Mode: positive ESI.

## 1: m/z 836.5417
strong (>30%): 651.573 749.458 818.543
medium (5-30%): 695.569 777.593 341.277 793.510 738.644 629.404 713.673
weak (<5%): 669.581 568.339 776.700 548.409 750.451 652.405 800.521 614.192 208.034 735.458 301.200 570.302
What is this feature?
C46H79NO10P+; most likely C46H78NO10P as [M+H]+. No structure assigned. Likely class: Glycerophospholipids. A better scan would help confirm this. RT = 26.0 min

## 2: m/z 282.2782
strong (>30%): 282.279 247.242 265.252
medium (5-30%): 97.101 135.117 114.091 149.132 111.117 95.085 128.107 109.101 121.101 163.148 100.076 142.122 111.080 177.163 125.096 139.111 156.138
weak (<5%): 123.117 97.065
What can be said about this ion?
Fragment formulas: 265.252 C18H33O+, 247.242 C18H31+, 149.132 C11H17+, 135.117 C10H15+, 114.091 C6H12NO+, 97.101 C7H13+. Tentatively the lipid FA 18:1 amide (C18H35NO, [M+H]+). RT = 26.4 min

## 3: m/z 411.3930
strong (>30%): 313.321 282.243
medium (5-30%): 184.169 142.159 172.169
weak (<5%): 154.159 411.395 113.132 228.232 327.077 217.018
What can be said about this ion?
Peaks explained: 313.321 C19H41N2O+, 282.243 C17H32NO2+, 184.169 C11H22NO+, 172.169 C10H22NO+, 142.159 C9H20N+. C25H51N2O2+; most likely C25H50N2O2 as [M+H]+. No structure assigned. Likely class: Fatty Acyls. RT = 26.5 min

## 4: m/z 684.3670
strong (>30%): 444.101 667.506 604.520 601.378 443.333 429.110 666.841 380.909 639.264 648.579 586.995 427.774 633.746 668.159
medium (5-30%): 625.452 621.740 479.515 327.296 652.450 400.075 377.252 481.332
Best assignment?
Reads as siloxane background ion. A better scan would help confirm this. RT = 27.0 min

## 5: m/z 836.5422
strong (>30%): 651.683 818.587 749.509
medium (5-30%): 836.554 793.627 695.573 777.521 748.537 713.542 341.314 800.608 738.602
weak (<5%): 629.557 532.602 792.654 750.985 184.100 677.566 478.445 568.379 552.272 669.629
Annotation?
The ion is C46H79NO10P+. A better scan would help confirm this. Some main peaks are unassigned, so the spectrum may be mixed. RT = 27.0 min

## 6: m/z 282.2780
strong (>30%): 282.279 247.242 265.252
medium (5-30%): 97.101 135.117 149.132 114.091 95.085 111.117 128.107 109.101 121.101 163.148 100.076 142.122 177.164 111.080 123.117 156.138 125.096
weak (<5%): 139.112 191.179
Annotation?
Tentatively the lipid FA 18:1 amide (C18H35NO, [M+H]+). RT = 27.5 min

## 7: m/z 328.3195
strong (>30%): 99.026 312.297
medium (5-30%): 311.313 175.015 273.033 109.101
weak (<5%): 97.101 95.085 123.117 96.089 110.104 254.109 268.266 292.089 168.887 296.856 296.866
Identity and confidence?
Peaks explained: 109.101 C8H13+, 97.101 C7H13+, 95.085 C7H11+. Ion formula probably C20H42NO2+. Some main peaks are unassigned, so the spectrum may be mixed. RT = 27.7 min

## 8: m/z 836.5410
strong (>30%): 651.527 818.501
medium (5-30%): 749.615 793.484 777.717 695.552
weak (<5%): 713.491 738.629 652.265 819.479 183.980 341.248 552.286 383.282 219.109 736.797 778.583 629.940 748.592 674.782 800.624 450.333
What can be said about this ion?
Fragments: 713.491 C43H70O6P+, 695.552 C45H76O3P+. Likely the lipid PS 40:6 (C46H78NO10P, [M+H]+). RT = 28.1 min

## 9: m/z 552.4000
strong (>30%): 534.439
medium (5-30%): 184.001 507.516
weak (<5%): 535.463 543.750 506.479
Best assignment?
The ion is C28H59NO7P+. A better scan would help confirm this. Some main peaks are unassigned, so the spectrum may be mixed. RT = 28.3 min

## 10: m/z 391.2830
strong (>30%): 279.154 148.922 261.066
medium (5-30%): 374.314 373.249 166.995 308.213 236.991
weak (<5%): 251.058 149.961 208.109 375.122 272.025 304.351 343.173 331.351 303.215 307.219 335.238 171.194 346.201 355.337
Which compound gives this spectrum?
Ion formula probably C24H39O4+. Some main peaks are unassigned, so the spectrum may be mixed. RT = 28.4 min

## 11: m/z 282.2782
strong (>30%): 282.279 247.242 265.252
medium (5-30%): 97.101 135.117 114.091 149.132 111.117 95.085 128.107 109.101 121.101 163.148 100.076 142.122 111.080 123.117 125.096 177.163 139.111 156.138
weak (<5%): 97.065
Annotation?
Main product ions: 265.252 C18H33O+, 247.242 C18H31+, 149.132 C11H17+, 135.117 C10H15+, 114.091 C6H12NO+, 97.101 C7H13+. Tentatively the lipid FA 18:1 amide (C18H35NO, [M+H]+). RT = 28.5 min

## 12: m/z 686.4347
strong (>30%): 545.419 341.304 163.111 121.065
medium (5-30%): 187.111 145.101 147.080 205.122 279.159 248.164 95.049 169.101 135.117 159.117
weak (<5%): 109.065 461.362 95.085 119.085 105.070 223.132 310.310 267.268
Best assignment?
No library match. Formula candidates: C36H65NO9P+, score 0.30. Losses from the precursor: C2H8NO4P to 545.419. Fragments with one fitting formula: 169.101 C13H13+, 159.117 C12H15+, 145.101 C11H13+, 135.117 C10H15+, 95.049 C6H7O+. RT = 29.1 min

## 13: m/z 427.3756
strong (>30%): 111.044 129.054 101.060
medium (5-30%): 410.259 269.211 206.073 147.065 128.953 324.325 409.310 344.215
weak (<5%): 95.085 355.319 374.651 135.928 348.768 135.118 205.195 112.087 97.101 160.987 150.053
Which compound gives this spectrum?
C26H51O4+; most likely C26H50O4 as [M+H]+. No structure assigned. Likely class: Fatty Acyls. RT = 29.2 min.
Chance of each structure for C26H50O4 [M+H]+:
  bis(8-methylnonyl) hexanedioate, CC(C)CCCCCCCOC(=O)CCCCC(=O)OCCCCCCCC(C)C 0.21
  didecyl hexanedioate, CCCCCCCCCCOC(=O)CCCCC(=O)OCCCCCCCCCC 0.08
  bis(5-methyl-2-propan-2-ylhexyl) hexanedioate, CC(C)CCC(COC(=O)CCCCC(=O)OCC(CCC(C)C)C(C)C)C(C)C 0.03
  none of these 0.68

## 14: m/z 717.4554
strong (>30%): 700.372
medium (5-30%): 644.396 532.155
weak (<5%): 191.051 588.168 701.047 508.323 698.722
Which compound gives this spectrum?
Ion formula probably C42H61N4O6+. Another ion of the same compound would help confirm this. Some main peaks are unassigned, so the spectrum may be mixed. RT = 29.4 min

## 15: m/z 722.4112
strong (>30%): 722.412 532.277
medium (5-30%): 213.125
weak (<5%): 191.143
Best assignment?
Assigned ions: 213.125 C13H18NaO+, 191.143 C13H19O+. [M+Na]+ of C42H57N3O6; best candidate, uncertain: Antioxidant TH-1790, Cc1cc(C(C)(C)C)c(O)c(C)c1Cn1c(=O)n(Cc2c(C)cc(C(C)(C)C)c(O)c2C)c(=O)n(Cc2c(C)cc(C(C)(C)C)c(O)c2C)c1=O. Likely class: Benzene and substituted derivatives. RT = 29.4 min.
Chance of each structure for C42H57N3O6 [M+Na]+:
  Antioxidant TH-1790, Cc1cc(C(C)(C)C)c(O)c(C)c1Cn1c(=O)n(Cc2c(C)cc(C(C)(C)C)c(O)c2C)c(=O)n(Cc2c(C)cc(C(C)(C)C)c(O)c2C)c1=O 0.57
  CCc1cc(Cn2c(=O)n(Cc3cc(CC)c(O)c(C(C)(C)C)c3)c(=O)n(Cc3cc(CC)c(O)c(C(C)(C)C)c3)c2=O)cc(C(C)(C)C)c1O 0.04
  CC(C)c1cc(Cn2c(=O)n(Cc3cc(C(C)C)c(O)c(C(C)C)c3)c(=O)n(Cc3cc(C(C)C)c(O)c(C(C)C)c3)c2=O)cc(C(C)C)c1O 0.04
  none of these 0.35

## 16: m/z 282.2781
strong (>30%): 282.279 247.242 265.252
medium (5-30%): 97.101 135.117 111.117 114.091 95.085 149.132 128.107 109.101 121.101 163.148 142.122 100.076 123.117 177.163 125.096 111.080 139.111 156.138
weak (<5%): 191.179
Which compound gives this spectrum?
Fragment formulas: 265.252 C18H33O+, 247.242 C18H31+, 97.101 C7H13+. Tentatively the lipid FA 18:1 amide (C18H35NO, [M+H]+). RT = 29.6 min

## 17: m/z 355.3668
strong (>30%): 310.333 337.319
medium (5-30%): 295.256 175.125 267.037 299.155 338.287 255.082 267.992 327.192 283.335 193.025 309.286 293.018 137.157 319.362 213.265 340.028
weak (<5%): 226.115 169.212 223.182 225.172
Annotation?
Ion formula probably C22H47N2O+. RT = 29.7 min

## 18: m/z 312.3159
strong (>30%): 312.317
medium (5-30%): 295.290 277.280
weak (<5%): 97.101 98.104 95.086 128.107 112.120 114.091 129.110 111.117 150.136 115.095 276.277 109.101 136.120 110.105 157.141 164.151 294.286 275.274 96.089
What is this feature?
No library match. No formula scored well. Losses from the precursor: NH3 to 295.290, H2O + NH3 to 277.280. Fragments with one fitting formula: 111.117 C8H15+, 109.101 C8H13+, 97.101 C7H13+, 95.086 C7H11+. RT = 29.8 min

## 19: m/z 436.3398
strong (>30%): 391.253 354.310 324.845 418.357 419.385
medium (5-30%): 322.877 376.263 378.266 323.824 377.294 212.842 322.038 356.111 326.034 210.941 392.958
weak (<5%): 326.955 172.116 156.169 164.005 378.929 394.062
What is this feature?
Ion formula probably C26H46NO4+. Some main peaks are unassigned, so the spectrum may be mixed. RT = 30.0 min

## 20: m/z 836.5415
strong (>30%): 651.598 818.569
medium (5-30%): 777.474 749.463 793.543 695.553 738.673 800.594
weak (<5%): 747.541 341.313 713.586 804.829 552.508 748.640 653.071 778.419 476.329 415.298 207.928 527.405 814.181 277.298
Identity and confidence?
The ion is C46H79NO10P+. A better scan would help confirm this. RT = 30.3 min

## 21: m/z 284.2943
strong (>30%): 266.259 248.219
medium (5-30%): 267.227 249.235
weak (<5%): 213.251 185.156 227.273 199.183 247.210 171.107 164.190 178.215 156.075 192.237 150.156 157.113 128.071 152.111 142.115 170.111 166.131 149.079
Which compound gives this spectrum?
Ion formula probably C18H38NO+. RT = 30.6 min

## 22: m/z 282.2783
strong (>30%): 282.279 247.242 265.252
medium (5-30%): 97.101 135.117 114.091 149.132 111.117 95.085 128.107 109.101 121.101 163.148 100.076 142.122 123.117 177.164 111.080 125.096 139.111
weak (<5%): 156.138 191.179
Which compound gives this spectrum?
Fragments: 265.252 C18H33O+, 247.242 C18H31+, 135.117 C10H15+, 97.101 C7H13+. Tentatively the lipid FA 18:1 amide (C18H35NO, [M+H]+). RT = 30.8 min

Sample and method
Organism or sample type: Mus musculus
Mass spectrometer: LTQ Orbitrap Velos
Run details: time: 4 days; method: LC-MS/MS lipidomics, positive mode, C18 150 mm; extract: MPLEx chloroform/methanol, lipid phase; treatment: mock (PBS); strain: C57BL/6J; material: brain cortex
Dataset: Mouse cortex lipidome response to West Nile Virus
